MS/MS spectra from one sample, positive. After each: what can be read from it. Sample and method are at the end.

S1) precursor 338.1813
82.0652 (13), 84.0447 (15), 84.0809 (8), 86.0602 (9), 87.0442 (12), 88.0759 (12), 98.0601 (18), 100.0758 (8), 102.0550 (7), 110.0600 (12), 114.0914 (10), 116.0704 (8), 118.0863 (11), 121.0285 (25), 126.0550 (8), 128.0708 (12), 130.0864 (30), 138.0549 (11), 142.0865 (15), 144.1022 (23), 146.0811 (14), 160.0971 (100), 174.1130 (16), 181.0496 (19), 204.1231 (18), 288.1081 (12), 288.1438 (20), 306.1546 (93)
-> Neutral losses: CH4O to 306.1546. Ranked ion formulas (unconfirmed): C14H28NO8+, score 0.90. Assuming C14H28NO8+: assigned ions: 306.1546 C13H24NO7+, 288.1438 C13H22NO6+, 204.1231 C9H18NO4+, 181.0496 C9H9O4+, 174.1130 C8H16NO3+, 160.0971 C7H14NO3+, 121.0285 C7H5O2+, 87.0442 C4H7O2+. tR 1.0 min.

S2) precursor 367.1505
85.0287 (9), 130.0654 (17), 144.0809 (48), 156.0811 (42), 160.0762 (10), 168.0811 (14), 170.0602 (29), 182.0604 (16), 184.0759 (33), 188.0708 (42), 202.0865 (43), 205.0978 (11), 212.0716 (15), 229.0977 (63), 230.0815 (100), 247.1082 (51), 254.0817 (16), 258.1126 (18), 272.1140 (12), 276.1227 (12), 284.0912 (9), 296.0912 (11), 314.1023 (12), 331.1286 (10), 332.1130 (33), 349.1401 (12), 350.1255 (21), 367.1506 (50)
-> Neutral losses: H2O to 349.1401, H2O + NH3 to 332.1130, 2 H2O to 331.1286, C6H10O5 to 205.0978. Ranked ion formulas (unconfirmed): C17H23N2O7+, score 0.94. If right, neutral C17H22N2O7, [M+H]+. Assuming C17H23N2O7+: peaks explained: 349.1401 C17H21N2O6+, 332.1130 C17H18NO6+, 331.1286 C17H19N2O5+, 314.1023 C17H16NO5+, 296.0912 C17H14NO4+, 284.0912 C16H14NO4+, 276.1227 C15H18NO4+, 272.1140 C12H18NO6+, 258.1126 C15H16NO3+, 254.0817 C15H12NO3+, 247.1082 C13H15N2O3+, 230.0815 C13H12NO3+, 229.0977 C13H13N2O2+, 205.0978 C11H13N2O2+, 202.0865 C12H12NO2+, 188.0708 C11H10NO2+, 184.0759 C12H10NO+, 182.0604 C12H8NO+, 170.0602 C11H8NO+, 168.0811 C12H10N+, 160.0762 C10H10NO+, 156.0811 C11H10N+, 144.0809 C10H10N+, 130.0654 C9H8N+, 85.0287 C4H5O2+. tR 1.5 min.

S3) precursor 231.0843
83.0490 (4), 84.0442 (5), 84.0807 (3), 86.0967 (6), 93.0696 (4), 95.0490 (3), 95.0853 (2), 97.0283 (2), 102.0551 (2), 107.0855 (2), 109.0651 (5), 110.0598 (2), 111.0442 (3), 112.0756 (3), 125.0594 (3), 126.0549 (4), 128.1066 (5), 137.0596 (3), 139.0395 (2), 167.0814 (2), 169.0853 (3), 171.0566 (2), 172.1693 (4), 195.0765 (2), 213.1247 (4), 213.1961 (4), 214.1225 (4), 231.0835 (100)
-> Fragments with one fitting formula: 167.0814 C8H11N2O2+, 126.0549 C6H8NO2+, 125.0594 C7H9O2+, 112.0756 C6H10NO+, 110.0598 C6H8NO+, 107.0855 C8H11+, 102.0551 C4H8NO2+, 97.0283 C5H5O2+, 95.0853 C7H11+, 95.0490 C6H7O+, 93.0696 C7H9+, 84.0807 C5H10N+, 84.0442 C4H6NO+, 83.0490 C5H7O+. Commonly read as 84.0807 (lysine or pipecolate immonium), 84.0442 (glutamate or glutamine fragment), though other structures fit. tR 1.1 min.

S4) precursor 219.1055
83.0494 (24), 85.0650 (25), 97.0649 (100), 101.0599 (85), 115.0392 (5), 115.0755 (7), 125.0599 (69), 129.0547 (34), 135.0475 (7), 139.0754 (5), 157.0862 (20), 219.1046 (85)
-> Best ion formula, uncertain: C10H19O3S+. Estimated probability 0.88. tR 1.5 min.
Annotated peaks: m/z 219.1046 C10H19O3S+ (precursor); m/z 157.0862 C8H13O3+ (loss of C2H6S); m/z 139.0754 C8H11O2+ (loss of C2H8OS); m/z 135.0475 C5H11O2S+ (loss of C5H8O); m/z 129.0547 C6H9O3+ (loss of C4H10S); m/z 125.0599 C7H9O2+ (loss of C3H10OS); m/z 115.0755 C6H11O2+ (loss of C4H8OS); m/z 115.0392 C5H7O3+ (loss of C5H12S); m/z 101.0599 C5H9O2+ (loss of C5H10OS); m/z 97.0649 C6H9O+ (loss of C4H10O2S); m/z 85.0650 C5H9O+ (loss of C5H10O2S); m/z 83.0494 C5H7O+ (loss of C5H12O2S)

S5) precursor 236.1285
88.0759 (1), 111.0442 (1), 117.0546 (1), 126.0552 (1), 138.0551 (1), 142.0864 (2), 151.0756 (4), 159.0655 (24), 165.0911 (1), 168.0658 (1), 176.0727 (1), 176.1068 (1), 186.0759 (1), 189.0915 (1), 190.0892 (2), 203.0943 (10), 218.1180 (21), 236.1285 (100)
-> The ion is C13H18NO3+. Estimated probability 0.99. tR 1.5 min.
Annotated peaks: m/z 236.1285 C13H18NO3+ (precursor); m/z 218.1180 C13H16NO2+ (loss of H2O); m/z 203.0943 C12H13NO2+•; m/z 189.0915 C12H13O2+ (loss of CH5NO); m/z 168.0658 C8H10NO3+ (loss of C5H8); m/z 165.0911 C10H13O2+ (loss of C3H5NO); m/z 151.0756 C9H11O2+ (loss of C4H7NO); m/z 142.0864 C7H12NO2+ (loss of C6H6O); m/z 126.0552 C6H8NO2+ (loss of C7H10O); m/z 117.0546 C5H9O3+ (loss of C8H9N)

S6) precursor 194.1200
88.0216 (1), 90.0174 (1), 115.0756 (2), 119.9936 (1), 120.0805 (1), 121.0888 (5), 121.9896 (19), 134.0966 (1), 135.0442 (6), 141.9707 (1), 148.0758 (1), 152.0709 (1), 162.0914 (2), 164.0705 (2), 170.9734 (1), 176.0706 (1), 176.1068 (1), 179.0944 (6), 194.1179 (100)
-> C11H16NO2+; most likely C11H15NO2 as [M+H]+. No structure assigned. tR 1.3 min.

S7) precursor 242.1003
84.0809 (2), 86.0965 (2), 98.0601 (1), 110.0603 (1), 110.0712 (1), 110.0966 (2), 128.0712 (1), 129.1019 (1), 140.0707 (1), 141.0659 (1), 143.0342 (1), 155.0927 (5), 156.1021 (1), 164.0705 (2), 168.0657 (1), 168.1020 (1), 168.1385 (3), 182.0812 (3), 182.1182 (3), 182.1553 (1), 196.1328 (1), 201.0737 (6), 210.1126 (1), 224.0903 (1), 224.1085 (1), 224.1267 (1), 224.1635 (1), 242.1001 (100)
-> Best ion formula, uncertain: C9H17NNaO5+. A better scan would help confirm this. Estimated probability 0.82. tR 1.3 min.
Annotated peaks: m/z 242.1001 C9H17NNaO5+ (precursor); m/z 224.0903 C9H15NNaO4+ (loss of H2O); m/z 201.0737 C7H14NaO5+ (loss of C2H3N); m/z 182.0812 C9H12NO3+ (loss of H5NaO2); m/z 168.1020 C9H14NO2+ (loss of H3NaO3); m/z 168.0657 C8H10NO3+ (loss of CH7NaO2); m/z 164.0705 C9H10NO2+ (loss of H7NaO3); m/z 156.1021 C8H14NO2+ (loss of CH3NaO3); m/z 143.0342 C6H7O4+ (loss of C3H10NNaO); m/z 140.0707 C7H10NO2+ (loss of C2H7NaO3); m/z 128.0712 C6H10NO2+ (loss of C3H7NaO3); m/z 110.0966 C7H12N+ (loss of C2H5NaO5); m/z 110.0603 C6H8NO+ (loss of C3H9NaO4); m/z 98.0601 C5H8NO+ (loss of C4H9NaO4); m/z 86.0965 C5H12N+ (loss of C4H5NaO5); m/z 84.0809 C5H10N+ (loss of C4H7NaO5)

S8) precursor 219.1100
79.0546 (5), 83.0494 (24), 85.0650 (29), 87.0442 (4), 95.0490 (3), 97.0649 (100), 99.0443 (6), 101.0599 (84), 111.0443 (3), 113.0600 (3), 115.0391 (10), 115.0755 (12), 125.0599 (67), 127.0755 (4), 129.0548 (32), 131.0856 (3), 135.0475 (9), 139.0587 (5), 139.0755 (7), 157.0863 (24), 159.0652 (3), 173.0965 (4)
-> Fragments with one fitting formula: 157.0863 C8H13O3+, 139.0755 C8H11O2+, 125.0599 C7H9O2+, 115.0755 C6H11O2+, 101.0599 C5H9O2+, 99.0443 C5H7O2+, 97.0649 C6H9O+, 85.0650 C5H9O+, 83.0494 C5H7O+. tR 1.3 min.

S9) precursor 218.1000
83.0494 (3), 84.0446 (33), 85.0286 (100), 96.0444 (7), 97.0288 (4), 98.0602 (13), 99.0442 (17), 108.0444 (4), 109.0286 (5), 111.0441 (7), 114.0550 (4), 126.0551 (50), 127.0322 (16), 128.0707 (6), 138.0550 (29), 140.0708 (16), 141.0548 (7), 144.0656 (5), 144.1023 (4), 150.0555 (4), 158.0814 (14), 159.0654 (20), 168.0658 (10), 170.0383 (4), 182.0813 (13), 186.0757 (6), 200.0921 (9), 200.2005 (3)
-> C9H16NO5+; most likely C9H15NO5 as [M+H]+. No structure assigned. Estimated probability 0.75. tR 1.1 min.
Annotated peaks: m/z 200.0921 C9H14NO4+ (loss of H2O); m/z 186.0757 C8H12NO4+ (loss of CH4O); m/z 182.0813 C9H12NO3+ (loss of 2 H2O); m/z 168.0658 C8H10NO3+ (loss of CH6O2); m/z 159.0654 C7H11O4+ (loss of C2H5NO); m/z 158.0814 C7H12NO3+ (loss of C2H4O2); m/z 144.1023 C7H14NO2+ (loss of C2H2O3); m/z 144.0656 C6H10NO3+ (loss of C3H6O2); m/z 141.0548 C7H9O3+ (loss of C2H7NO2); m/z 140.0708 C7H10NO2+ (loss of C2H6O3); m/z 138.0550 C7H8NO2+ (loss of C2H8O3); m/z 128.0707 C6H10NO2+ (loss of C3H6O3); m/z 126.0551 C6H8NO2+ (loss of C3H8O3); m/z 114.0550 C5H8NO2+ (loss of C4H8O3); m/z 111.0441 C6H7O2+ (loss of C3H9NO3); m/z 109.0286 C6H5O2+ (loss of C3H11NO3); m/z 108.0444 C6H6NO+ (loss of C3H10O4); m/z 99.0442 C5H7O2+ (loss of C4H9NO3); m/z 98.0602 C5H8NO+ (loss of C4H8O4); m/z 96.0444 C5H6NO+ (loss of C4H10O4); m/z 85.0286 C4H5O2+ (loss of C5H11NO3); m/z 84.0446 C4H6NO+ (loss of C5H10O4)

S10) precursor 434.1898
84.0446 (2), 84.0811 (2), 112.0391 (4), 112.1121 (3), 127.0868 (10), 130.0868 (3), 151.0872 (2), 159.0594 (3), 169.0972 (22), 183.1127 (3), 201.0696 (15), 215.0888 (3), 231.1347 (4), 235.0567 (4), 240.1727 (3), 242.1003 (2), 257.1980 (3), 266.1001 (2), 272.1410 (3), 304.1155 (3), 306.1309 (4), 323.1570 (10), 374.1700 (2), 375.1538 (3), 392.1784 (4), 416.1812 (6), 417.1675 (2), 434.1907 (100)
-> C17H32N5O4S2+; most likely C17H31N5O4S2 as [M+H]+. No structure assigned. Likely class: Carboxylic acids and derivatives. Estimated probability 0.84. tR 1.1 min.
Annotated peaks: m/z 434.1907 C17H32N5O4S2+ (precursor); m/z 392.1784 C15H30N5O3S2+ (loss of C2H2O); m/z 323.1570 C12H27N4O2S2+ (loss of C5H5NO2); m/z 306.1309 C12H24N3O2S2+ (loss of C5H8N2O2); m/z 304.1155 C12H22N3O2S2+ (loss of C5H10N2O2); m/z 266.1001 C9H20N3O2S2+ (loss of C8H12N2O2); m/z 257.1980 C12H25N4O2+ (loss of C5H7NO2S2); m/z 235.0567 C8H15N2O2S2+ (loss of C9H17N3O2); m/z 231.1347 C10H19N2O4+; m/z 215.0888 C14H15S+; m/z 183.1127 C9H15N2O2+; m/z 169.0972 C8H13N2O2+; m/z 159.0594 C6H11N2OS+; m/z 151.0872 C8H11N2O+; m/z 130.0868 C6H12NO2+; m/z 127.0868 C6H11N2O+; m/z 112.1121 C7H14N+; m/z 112.0391 C5H6NO2+; m/z 84.0811 C5H10N+; m/z 84.0446 C4H6NO+

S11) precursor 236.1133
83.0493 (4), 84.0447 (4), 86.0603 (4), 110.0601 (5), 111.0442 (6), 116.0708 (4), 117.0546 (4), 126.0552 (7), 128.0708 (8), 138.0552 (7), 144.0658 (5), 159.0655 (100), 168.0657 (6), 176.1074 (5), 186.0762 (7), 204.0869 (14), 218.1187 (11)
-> C9H18NO6+; most likely C9H17NO6 as [M+H]+. No structure assigned. Estimated probability 0.78. tR 1.1 min.
Annotated peaks: m/z 204.0869 C8H14NO5+ (loss of CH4O); m/z 186.0762 C8H12NO4+ (loss of CH6O2); m/z 168.0657 C8H10NO3+ (loss of CH8O3); m/z 159.0655 C7H11O4+ (loss of C2H7NO2); m/z 144.0658 C6H10NO3+ (loss of C3H8O3); m/z 138.0552 C7H8NO2+ (loss of C2H10O4); m/z 128.0708 C6H10NO2+ (loss of C3H8O4); m/z 126.0552 C6H8NO2+ (loss of C3H10O4); m/z 111.0442 C6H7O2+ (loss of C3H11NO4); m/z 110.0601 C6H8NO+ (loss of C3H10O5); m/z 84.0447 C4H6NO+ (loss of C5H12O5)

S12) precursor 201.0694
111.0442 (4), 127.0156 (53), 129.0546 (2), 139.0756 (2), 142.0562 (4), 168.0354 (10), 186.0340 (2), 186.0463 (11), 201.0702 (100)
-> The ion is C8H13N2O2S+. A better scan would help confirm this. tR 1.1 min.

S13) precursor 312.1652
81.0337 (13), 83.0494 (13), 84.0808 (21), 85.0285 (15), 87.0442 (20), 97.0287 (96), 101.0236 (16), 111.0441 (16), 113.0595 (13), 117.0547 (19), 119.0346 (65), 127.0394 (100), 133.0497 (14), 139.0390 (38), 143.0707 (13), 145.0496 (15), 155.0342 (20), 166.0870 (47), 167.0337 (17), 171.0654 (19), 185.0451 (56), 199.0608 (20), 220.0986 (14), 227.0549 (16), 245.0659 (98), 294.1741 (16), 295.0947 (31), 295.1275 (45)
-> Best ion formula, uncertain: C12H26NO8+. This ion alone may not settle the call. Estimated probability 0.76. tR 1.4 min.
Annotated peaks: m/z 199.0608 C9H11O5+ (loss of C3H15NO3); m/z 171.0654 C8H11O4+ (loss of C4H15NO4); m/z 167.0337 C8H7O4+ (loss of C4H19NO4); m/z 166.0870 C9H12NO2+ (loss of C3H14O6); m/z 155.0342 C7H7O4+ (loss of C5H19NO4); m/z 145.0496 C6H9O4+ (loss of C6H17NO4); m/z 143.0707 C7H11O3+ (loss of C5H15NO5); m/z 139.0390 C7H7O3+ (loss of C5H19NO5); m/z 133.0497 C5H9O4+ (loss of C7H17NO4); m/z 127.0394 C6H7O3+ (loss of C6H19NO5); m/z 119.0346 C4H7O4+ (loss of C8H19NO4); m/z 117.0547 C5H9O3+ (loss of C7H17NO5); m/z 113.0595 C6H9O2+ (loss of C6H17NO6); m/z 111.0441 C6H7O2+; m/z 101.0236 C4H5O3+; m/z 97.0287 C5H5O2+; m/z 87.0442 C4H7O2+; m/z 85.0285 C4H5O2+; m/z 84.0808 C5H10N+; m/z 83.0494 C5H7O+; m/z 81.0337 C5H5O+

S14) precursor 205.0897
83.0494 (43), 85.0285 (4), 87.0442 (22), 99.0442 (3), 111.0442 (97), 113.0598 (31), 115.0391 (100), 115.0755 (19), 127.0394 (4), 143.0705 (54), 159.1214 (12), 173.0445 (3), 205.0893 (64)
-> Best ion formula, uncertain: C9H17O3S+. Estimated probability 0.60. tR 1.0 min.
Annotated peaks: m/z 205.0893 C9H17O3S+ (precursor); m/z 143.0705 C7H11O3+ (loss of C2H6S); m/z 115.0755 C6H11O2+ (loss of C3H6OS); m/z 115.0391 C5H7O3+ (loss of C4H10S); m/z 113.0598 C6H9O2+ (loss of C3H8OS); m/z 111.0442 C6H7O2+ (loss of C3H10OS); m/z 87.0442 C4H7O2+ (loss of C5H10OS); m/z 85.0285 C4H5O2+ (loss of C5H12OS); m/z 83.0494 C5H7O+ (loss of C4H10O2S)
Chance of each structure for C9H17O3S [M]+: COC(=O)CCC(=O)CC[S+](C)C (in silico) (14%); none of these (86%)

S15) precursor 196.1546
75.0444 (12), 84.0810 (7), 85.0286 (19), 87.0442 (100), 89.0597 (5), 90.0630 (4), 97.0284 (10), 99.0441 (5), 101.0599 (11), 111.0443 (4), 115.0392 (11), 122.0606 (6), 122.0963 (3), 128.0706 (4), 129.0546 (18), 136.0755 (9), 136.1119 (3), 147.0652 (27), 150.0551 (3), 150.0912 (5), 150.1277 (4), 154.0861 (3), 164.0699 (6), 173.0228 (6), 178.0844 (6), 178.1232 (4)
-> C8H22NO4+; most likely C8H18O4 as [M+NH4]+. No structure assigned. Estimated probability 0.83. tR 1.1 min.
Annotated peaks: m/z 101.0599 C5H9O2+ (loss of C3H13NO2); m/z 99.0441 C5H7O2+ (loss of C3H15NO2); m/z 89.0597 C4H9O2+ (loss of C4H13NO2); m/z 87.0442 C4H7O2+ (loss of C4H15NO2); m/z 85.0286 C4H5O2+ (loss of C4H17NO2); m/z 75.0444 C3H7O2+ (loss of C5H15NO2)

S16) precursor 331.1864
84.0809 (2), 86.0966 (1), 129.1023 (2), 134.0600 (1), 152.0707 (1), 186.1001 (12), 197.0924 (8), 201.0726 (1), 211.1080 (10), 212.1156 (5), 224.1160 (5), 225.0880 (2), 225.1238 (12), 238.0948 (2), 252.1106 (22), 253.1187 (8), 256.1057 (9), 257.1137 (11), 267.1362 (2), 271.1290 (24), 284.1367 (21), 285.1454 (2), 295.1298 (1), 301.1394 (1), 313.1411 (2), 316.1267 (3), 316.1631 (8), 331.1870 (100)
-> C15H27N2O6+; most likely C15H26N2O6 as [M+H]+. No structure assigned. A better scan would help confirm this. Estimated probability 0.70. tR 1.1 min.
Annotated peaks: m/z 331.1870 C15H27N2O6+ (precursor); m/z 316.1631 C14H24N2O6+•; m/z 285.1454 C13H21N2O5+ (loss of C2H6O); m/z 284.1367 C13H20N2O5+•; m/z 271.1290 C12H19N2O5+ (loss of C3H8O); m/z 257.1137 C11H17N2O5+ (loss of C4H10O); m/z 256.1057 C11H16N2O5+•; m/z 253.1187 C12H17N2O4+ (loss of C3H10O2); m/z 252.1106 C12H16N2O4+•; m/z 225.1238 C11H17N2O3+ (loss of C4H10O3); m/z 224.1160 C11H16N2O3+•; m/z 212.1156 C10H16N2O3+•; m/z 211.1080 C10H15N2O3+ (loss of C5H12O3); m/z 197.0924 C9H13N2O3+ (loss of C6H14O3); m/z 129.1023 C6H13N2O+; m/z 86.0966 C5H12N+; m/z 84.0809 C5H10N+

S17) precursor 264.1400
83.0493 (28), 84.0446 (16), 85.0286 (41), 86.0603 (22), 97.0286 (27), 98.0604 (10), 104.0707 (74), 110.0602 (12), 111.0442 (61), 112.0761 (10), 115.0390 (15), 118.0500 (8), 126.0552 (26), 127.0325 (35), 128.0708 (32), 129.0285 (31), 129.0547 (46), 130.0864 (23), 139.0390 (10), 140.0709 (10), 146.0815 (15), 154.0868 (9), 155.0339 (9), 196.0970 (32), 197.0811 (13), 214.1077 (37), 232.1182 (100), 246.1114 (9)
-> Fragments with one fitting formula: 112.0761 C6H10NO+, 110.0602 C6H8NO+, 98.0604 C5H8NO+, 86.0603 C4H8NO+, 84.0446 C4H6NO+, 83.0493 C5H7O+. Commonly read as 84.0446 (glutamate or glutamine fragment), though other structures fit. tR 1.1 min.

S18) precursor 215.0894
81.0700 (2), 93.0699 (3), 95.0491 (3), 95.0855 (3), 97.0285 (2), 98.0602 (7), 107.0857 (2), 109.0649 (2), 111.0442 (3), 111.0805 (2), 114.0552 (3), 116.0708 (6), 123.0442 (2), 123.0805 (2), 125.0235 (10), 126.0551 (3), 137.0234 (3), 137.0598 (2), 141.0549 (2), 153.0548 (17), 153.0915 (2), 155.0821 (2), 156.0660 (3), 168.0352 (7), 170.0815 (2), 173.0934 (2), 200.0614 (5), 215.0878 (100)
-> Fragments with one fitting formula: 170.0815 C8H12NO3+, 156.0660 C7H10NO3+, 155.0821 C7H11N2O2+, 141.0549 C7H9O3+, 98.0602 C5H8NO+, 95.0855 C7H11+, 95.0491 C6H7O+. tR 1.1 min.

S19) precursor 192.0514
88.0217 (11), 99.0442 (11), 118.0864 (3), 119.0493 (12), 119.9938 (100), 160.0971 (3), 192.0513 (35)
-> C7H14NOS2+; most likely C7H13NOS2 as [M+H]+. No structure assigned. A better scan would help confirm this. Estimated probability 0.72. tR 1.1 min.
Annotated peaks: m/z 192.0513 C7H14NOS2+ (precursor); m/z 119.9938 C3H6NS2+ (loss of C4H8O); m/z 88.0217 C3H6NS+ (loss of C4H8OS)

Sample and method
Source given for the study: environmental samples
Instrument: Q Exactive
Run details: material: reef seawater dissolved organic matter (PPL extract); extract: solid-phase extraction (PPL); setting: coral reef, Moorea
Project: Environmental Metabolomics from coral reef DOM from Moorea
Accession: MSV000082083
